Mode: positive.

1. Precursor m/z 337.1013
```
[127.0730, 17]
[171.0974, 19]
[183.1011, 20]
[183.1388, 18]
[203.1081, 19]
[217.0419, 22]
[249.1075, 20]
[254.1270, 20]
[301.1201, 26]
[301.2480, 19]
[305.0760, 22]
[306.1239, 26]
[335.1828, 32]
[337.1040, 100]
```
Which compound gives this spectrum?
Tentative composition C18H18NaO5+. Another ion of the same compound would help confirm this. Much of the strong signal is not assigned to this ion. It comes off at 4.4 min.

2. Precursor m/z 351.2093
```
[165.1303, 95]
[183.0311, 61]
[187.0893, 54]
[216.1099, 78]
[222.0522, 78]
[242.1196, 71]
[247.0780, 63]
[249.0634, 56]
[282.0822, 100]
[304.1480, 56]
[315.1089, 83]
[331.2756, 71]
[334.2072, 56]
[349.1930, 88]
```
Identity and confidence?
Tentative composition C18H32NaO5+. Another ion of the same compound would help confirm this. Much of the strong signal is not assigned to this ion. It comes off at 4.4 min.

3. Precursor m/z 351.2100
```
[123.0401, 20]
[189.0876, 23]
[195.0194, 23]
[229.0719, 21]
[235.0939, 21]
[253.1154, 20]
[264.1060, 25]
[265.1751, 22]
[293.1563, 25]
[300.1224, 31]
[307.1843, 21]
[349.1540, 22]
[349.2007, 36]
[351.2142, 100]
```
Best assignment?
Tentative composition C18H32NaO5+. Another ion of the same compound would help confirm this. It comes off at 4.4 min.

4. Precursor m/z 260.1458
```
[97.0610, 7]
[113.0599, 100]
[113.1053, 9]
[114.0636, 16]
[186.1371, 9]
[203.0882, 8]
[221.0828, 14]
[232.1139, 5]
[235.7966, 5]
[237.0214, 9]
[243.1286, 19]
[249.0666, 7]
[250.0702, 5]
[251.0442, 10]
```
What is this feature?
Tentative composition C12H22NO5+. A better scan would help confirm this. Estimated probability 0.85. It comes off at 4.5 min.
Assigned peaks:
113.0599 C6H9O2+

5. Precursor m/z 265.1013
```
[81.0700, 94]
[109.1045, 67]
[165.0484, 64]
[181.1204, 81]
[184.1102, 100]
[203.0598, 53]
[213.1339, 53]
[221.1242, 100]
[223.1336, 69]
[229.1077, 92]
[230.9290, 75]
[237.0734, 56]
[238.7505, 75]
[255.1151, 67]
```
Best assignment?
Tentative composition C12H18NaO5+. Another ion of the same compound would help confirm this. It comes off at 4.7 min.

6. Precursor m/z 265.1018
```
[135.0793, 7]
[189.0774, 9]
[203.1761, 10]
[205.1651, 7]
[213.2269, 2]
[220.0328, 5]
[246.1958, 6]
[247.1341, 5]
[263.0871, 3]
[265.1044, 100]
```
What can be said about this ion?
Tentative composition C12H18NaO5+. Another ion of the same compound would help confirm this. It comes off at 4.7 min.

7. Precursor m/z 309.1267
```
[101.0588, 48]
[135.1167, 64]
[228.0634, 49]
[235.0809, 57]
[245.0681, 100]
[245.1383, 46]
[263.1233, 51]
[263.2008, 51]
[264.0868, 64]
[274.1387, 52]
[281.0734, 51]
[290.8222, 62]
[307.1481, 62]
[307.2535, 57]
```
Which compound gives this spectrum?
Precursor loses CH2O2 to 263.1233. It comes off at 5.1 min.

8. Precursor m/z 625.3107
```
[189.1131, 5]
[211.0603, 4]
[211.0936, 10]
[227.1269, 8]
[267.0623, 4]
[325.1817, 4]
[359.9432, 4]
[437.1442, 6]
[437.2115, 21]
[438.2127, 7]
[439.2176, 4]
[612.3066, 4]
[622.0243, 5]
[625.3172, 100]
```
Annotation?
Tentative composition C30H50NaO12+. It comes off at 5.2 min.
Assigned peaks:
189.1131 C9H17O4+
211.0936 C9H16NaO4+
325.1817 C21H25O3+
437.1442 C19H26NaO10+
437.2115 C21H34NaO8+
625.3172 C30H50NaO12+ (precursor)

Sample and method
MS platform: maXis
Study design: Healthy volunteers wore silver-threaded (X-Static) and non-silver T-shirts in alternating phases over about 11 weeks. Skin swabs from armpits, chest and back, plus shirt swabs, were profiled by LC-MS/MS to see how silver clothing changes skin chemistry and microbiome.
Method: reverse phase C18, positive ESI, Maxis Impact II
Run type: blank
Project: Lululemon clothes study
Tags: clothes, beauty
Accession: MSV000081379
